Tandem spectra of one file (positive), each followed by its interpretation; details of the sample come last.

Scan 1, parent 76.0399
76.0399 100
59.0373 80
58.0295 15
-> Ion formula probably C2H6NO2+. Estimated probability 0.67. RT = 11.6 min.
Structure candidates for C2H5NO2 [M+H]+, most likely first: 0.11 N,N-dihydroxyethenamine, C=CN(O)O; 0.08 Glycine, NCC(=O)O; 0.06 Nitroethane, CC[N+](=O)[O-]; 0.05 2-hydroxyacetamide, NC(=O)CO; 0.04 Acetohydroxamic acid, CC(=O)NO; 0.66 something else
Annotated peaks: 58.0295: C2H4NO+ (H2O lost); 76.0399: precursor

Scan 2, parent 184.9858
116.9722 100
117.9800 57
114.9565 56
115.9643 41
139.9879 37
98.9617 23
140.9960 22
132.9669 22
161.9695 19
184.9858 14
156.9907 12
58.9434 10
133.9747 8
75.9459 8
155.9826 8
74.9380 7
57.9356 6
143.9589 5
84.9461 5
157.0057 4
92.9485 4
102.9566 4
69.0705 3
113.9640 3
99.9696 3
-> Likely inorganic or metal-containing ion. Estimated probability 0.80. RT = 11.7 min

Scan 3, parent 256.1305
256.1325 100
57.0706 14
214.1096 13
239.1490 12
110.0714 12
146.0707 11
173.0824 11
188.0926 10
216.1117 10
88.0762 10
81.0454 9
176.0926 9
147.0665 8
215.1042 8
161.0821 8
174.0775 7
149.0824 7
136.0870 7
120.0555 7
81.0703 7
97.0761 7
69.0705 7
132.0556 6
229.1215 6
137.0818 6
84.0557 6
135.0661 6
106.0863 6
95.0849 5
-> Ion formula probably C12H14N7+. A better scan would help confirm this. Estimated probability 0.74. RT = 11.7 min.
Annotated peaks: 57.0706: C4H9+; 69.0705: C5H9+; 81.0454: C4H5N2+; 81.0703: C6H9+; 84.0557: C3H6N3+; 95.0849: C7H11+; 97.0761: C5H9N2+; 110.0714: C5H8N3+; 120.0555: C6H6N3+; 132.0556: C7H6N3+; 135.0661: C6H7N4+; 136.0870: C7H10N3+; 137.0818: C6H9N4+; 147.0665: C7H7N4+; 149.0824: C7H9N4+; 161.0821: C8H9N4+ (C4H5N3 lost); 173.0824: C9H9N4+ (C3H5N3 lost); 174.0775: C8H8N5+ (C4H6N2 lost); 176.0926: C8H10N5+ (C4H4N2 lost); 214.1096: C11H12N5+ (CH2N2 lost); 215.1042: C10H11N6+ (C2H3N lost); 216.1117: C10H12N6+•; 256.1325: precursor

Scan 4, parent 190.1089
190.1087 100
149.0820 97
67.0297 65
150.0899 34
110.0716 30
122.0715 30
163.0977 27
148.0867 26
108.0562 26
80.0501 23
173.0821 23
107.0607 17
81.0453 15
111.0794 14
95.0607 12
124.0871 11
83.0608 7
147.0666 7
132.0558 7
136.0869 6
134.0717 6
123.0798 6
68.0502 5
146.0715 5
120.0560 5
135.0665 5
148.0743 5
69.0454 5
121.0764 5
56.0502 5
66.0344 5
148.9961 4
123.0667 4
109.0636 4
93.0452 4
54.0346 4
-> The ion is C9H12N5+. A better scan would help confirm this. Estimated probability 0.94. RT = 11.7 min.
Annotated peaks: 54.0346: C3H4N+; 56.0502: C3H6N+; 66.0344: C4H4N+; 67.0297: C3H3N2+; 68.0502: C4H6N+; 69.0454: C3H5N2+; 80.0501: C5H6N+; 81.0453: C4H5N2+; 83.0608: C4H7N2+; 93.0452: C5H5N2+ (C4H7N3 lost); 95.0607: C5H7N2+ (C4H5N3 lost); 107.0607: C6H7N2+ (C3H5N3 lost); 108.0562: C5H6N3+ (C4H6N2 lost); 110.0716: C5H8N3+ (C4H4N2 lost); 120.0560: C6H6N3+ (C3H6N2 lost); 121.0764: C7H9N2+ (C2H3N3 lost); 122.0715: C6H8N3+ (C3H4N2 lost); 123.0667: C5H7N4+ (C4H5N lost); 124.0871: C6H10N3+ (C3H2N2 lost); 132.0558: C7H6N3+ (C2H6N2 lost); 134.0717: C7H8N3+ (C2H4N2 lost); 135.0665: C6H7N4+ (C3H5N lost); 136.0869: C7H10N3+ (C2H2N2 lost); 146.0715: C8H8N3+ (CH4N2 lost); 147.0666: C7H7N4+ (C2H5N lost); 148.0867: C8H10N3+ (CH2N2 lost); 149.0820: C7H9N4+ (C2H3N lost); 150.0899: C7H10N4+•; 163.0977: C8H11N4+ (HCN lost); 173.0821: C9H9N4+ (NH3 lost); 190.1087: precursor

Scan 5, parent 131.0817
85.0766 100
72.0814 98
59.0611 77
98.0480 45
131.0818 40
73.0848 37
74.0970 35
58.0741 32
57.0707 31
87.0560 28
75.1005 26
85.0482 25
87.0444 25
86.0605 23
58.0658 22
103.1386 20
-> C5H11N2O2+; most likely C5H10N2O2 as [M+H]+. No structure assigned. Estimated probability 0.82. RT = 11.7 min.
Annotated peaks: 57.0707: C4H9+ (CH2N2O2 lost); 58.0658: C3H8N+ (C2H3NO2 lost); 59.0611: C2H7N2+ (C3H4O2 lost); 72.0814: C4H10N+ (CHNO2 lost); 85.0766: C4H9N2+ (CH2O2 lost); 86.0605: C4H8NO+ (CH3NO lost); 87.0444: C4H7O2+ (CH4N2 lost); 87.0560: C3H7N2O+ (C2H4O lost); 131.0818: precursor

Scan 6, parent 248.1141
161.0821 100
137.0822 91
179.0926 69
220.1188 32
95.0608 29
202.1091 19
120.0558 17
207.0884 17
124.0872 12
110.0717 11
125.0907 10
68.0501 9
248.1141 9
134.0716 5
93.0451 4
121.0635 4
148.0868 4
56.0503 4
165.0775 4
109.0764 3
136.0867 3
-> Ion formula probably C11H14N5O2+. Estimated probability 0.61. RT = 11.7 min.
Annotated peaks: 68.0501: C4H6N+; 95.0608: C5H7N2+; 110.0717: C5H8N3+; 120.0558: C6H6N3+; 124.0872: C6H10N3+; 134.0716: C7H8N3+; 137.0822: C6H9N4+; 161.0821: C8H9N4+ (C3H5NO2 lost); 179.0926: C8H11N4O+ (C3H3NO lost); 202.1091: C10H12N5+ (CH2O2 lost); 207.0884: C9H11N4O2+ (C2H3N lost); 248.1141: precursor

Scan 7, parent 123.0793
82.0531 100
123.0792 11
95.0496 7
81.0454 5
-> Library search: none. No confident formula. Fragments with one fitting formula: 95.0496 C6H7O+, 81.0454 C4H5N2+. RT = 11.7 min

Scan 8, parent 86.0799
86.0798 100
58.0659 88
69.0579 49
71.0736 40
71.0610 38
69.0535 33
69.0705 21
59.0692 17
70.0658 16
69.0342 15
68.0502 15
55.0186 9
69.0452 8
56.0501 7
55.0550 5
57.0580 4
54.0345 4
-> C4H9N2+; most likely C4H8N2 as [M+H]+. No structure assigned. The selected precursor is its M+1 isotope peak. Estimated probability 0.80. RT = 11.7 min

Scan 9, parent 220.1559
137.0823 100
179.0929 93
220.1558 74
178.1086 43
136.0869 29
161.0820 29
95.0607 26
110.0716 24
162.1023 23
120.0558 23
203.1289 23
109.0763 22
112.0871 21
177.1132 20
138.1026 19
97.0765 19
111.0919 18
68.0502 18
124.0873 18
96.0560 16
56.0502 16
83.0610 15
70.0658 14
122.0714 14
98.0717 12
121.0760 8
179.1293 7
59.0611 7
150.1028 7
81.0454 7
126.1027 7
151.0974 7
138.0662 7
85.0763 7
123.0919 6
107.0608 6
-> Ion formula probably C11H18N5+. Estimated probability 0.52. RT = 11.8 min.
Annotated peaks: 56.0502: C3H6N+; 59.0611: C2H7N2+; 68.0502: C4H6N+; 70.0658: C4H8N+; 81.0454: C4H5N2+; 83.0610: C4H7N2+; 85.0763: C4H9N2+; 95.0607: C5H7N2+; 96.0560: C4H6N3+; 97.0765: C5H9N2+; 98.0717: C4H8N3+; 107.0608: C6H7N2+; 109.0763: C6H9N2+; 110.0716: C5H8N3+; 111.0919: C6H11N2+; 112.0871: C5H10N3+; 120.0558: C6H6N3+; 121.0760: C7H9N2+ (C4H9N3 lost); 122.0714: C6H8N3+ (C5H10N2 lost); 123.0919: C7H11N2+ (C4H7N3 lost); 124.0873: C6H10N3+ (C5H8N2 lost); 126.1027: C6H12N3+ (C5H6N2 lost); 136.0869: C7H10N3+ (C4H8N2 lost); 137.0823: C6H9N4+ (C5H9N lost); 138.1026: C7H12N3+ (C4H6N2 lost); 150.1028: C8H12N3+ (C3H6N2 lost); 151.0974: C7H11N4+ (C4H7N lost); 161.0820: C8H9N4+ (C3H9N lost); 162.1023: C9H12N3+ (C2H6N2 lost); 178.1086: C8H12N5+ (C3H6 lost); 179.1293: C9H15N4+ (C2H3N lost); 203.1289: C11H15N4+ (NH3 lost); 220.1558: precursor

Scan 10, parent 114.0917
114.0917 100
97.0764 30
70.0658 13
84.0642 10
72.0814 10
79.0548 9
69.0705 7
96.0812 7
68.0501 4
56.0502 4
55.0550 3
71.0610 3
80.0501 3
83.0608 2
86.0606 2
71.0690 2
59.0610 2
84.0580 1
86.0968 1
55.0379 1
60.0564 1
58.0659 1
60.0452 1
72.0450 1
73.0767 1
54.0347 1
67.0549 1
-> The ion is C6H12NO+. Estimated probability 1.00. RT = 11.8 min.
Annotated peaks: 55.0550: C4H7+ (C2H5NO lost); 56.0502: C3H6N+ (C3H6O lost); 68.0501: C4H6N+ (C2H6O lost); 69.0705: C5H9+ (CH3NO lost); 70.0658: C4H8N+ (C2H4O lost); 72.0814: C4H10N+ (C2H2O lost); 79.0548: C6H7+ (H2O + NH3 lost); 80.0501: C5H6N+ (CH6O lost); 86.0606: C4H8NO+ (C2H4 lost); 86.0968: C5H12N+ (CO lost); 96.0812: C6H10N+ (H2O lost); 114.0917: precursor

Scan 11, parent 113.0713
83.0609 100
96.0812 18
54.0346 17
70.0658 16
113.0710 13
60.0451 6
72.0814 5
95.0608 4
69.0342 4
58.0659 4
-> C5H9N2O+; most likely C5H8N2O as [M+H]+. No structure assigned. Estimated probability 0.76. RT = 11.8 min.
Annotated peaks: 54.0346: C3H4N+ (C2H5NO lost); 60.0451: C2H6NO+ (C3H3N lost); 69.0342: C4H5O+ (CH4N2 lost); 70.0658: C4H8N+ (HNCO lost); 83.0609: C4H7N2+ (CH2O lost); 95.0608: C5H7N2+ (H2O lost); 113.0710: precursor

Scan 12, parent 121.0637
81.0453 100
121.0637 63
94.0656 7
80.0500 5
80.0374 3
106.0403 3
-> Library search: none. No confident formula. Fragments with one fitting formula: 81.0453 C4H5N2+, 80.0500 C5H6N+. RT = 11.8 min

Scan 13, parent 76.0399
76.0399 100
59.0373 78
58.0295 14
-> Ion formula probably C2H6NO2+. Estimated probability 0.67. RT = 11.8 min.
Structure candidates for C2H5NO2 [M+H]+, most likely first: 0.11 N,N-dihydroxyethenamine, C=CN(O)O; 0.08 Glycine, NCC(=O)O; 0.06 Nitroethane, CC[N+](=O)[O-]; 0.05 2-hydroxyacetamide, NC(=O)CO; 0.04 Acetohydroxamic acid, CC(=O)NO; 0.66 something else
Annotated peaks: 58.0295: C2H4NO+ (H2O lost); 76.0399: precursor

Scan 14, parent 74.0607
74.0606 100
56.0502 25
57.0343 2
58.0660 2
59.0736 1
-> The ion is C3H8NO+. Estimated probability 0.92. RT = 11.8 min.
Structure candidates for C3H7NO [M+H]+, most likely first: 0.17 N-Methylacetamide, CNC(C)=O; 0.07 Acetone oxime, CC(C)=NO; 0.04 3-methylaziridin-2-ol, CC1NC1O; 0.03 Oxazolidine, C1COCN1; 0.69 something else
Annotated peaks: 56.0502: C3H6N+ (H2O lost); 57.0343: C3H5O+ (NH3 lost); 74.0606: precursor

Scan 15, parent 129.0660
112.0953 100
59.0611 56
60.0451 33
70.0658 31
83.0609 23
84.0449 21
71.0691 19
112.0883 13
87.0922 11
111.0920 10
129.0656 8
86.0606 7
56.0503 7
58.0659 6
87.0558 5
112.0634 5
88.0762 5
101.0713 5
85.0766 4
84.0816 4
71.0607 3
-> The ion is C5H9N2O2+. Estimated probability 0.99. RT = 11.8 min.
Annotated peaks: 56.0503: C3H6N+ (C2H3NO2 lost); 58.0659: C3H8N+ (C2HNO2 lost); 59.0611: C2H7N2+ (C3H2O2 lost); 60.0451: C2H6NO+ (C3H3NO lost); 70.0658: C4H8N+ (CHNO2 lost); 83.0609: C4H7N2+ (CH2O2 lost); 84.0449: C4H6NO+ (CH3NO lost); 85.0766: C4H9N2+ (CO2 lost); 86.0606: C4H8NO+ (HNCO lost); 87.0558: C3H7N2O+ (C2H2O lost); 101.0713: C4H9N2O+ (CO lost); 129.0656: precursor

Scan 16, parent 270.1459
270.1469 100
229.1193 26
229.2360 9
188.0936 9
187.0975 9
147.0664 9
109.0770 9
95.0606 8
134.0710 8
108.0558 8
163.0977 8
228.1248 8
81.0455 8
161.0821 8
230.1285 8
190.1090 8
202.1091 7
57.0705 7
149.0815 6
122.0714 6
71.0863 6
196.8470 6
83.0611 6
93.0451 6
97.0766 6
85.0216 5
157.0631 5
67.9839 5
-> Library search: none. No confident formula. Fragments with one fitting formula: 134.0710 C7H8N3+, 122.0714 C6H8N3+, 109.0770 C6H9N2+, 108.0558 C5H6N3+, 97.0766 C5H9N2+, 95.0606 C5H7N2+, 93.0451 C5H5N2+, 83.0611 C4H7N2+, 81.0455 C4H5N2+, 71.0863 C5H11+, 57.0705 C4H9+. RT = 11.9 min

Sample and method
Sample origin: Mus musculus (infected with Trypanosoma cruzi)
MS platform: Q Exactive
Extract: methanol (100%)
Method: polar C18, positive mode, Q Exactive
Treatment: vehicle
Latitude and longitude as deposited: 35.19 N, 97.44 W
Material: blood plasma
Health: acute Chagas disease
Project: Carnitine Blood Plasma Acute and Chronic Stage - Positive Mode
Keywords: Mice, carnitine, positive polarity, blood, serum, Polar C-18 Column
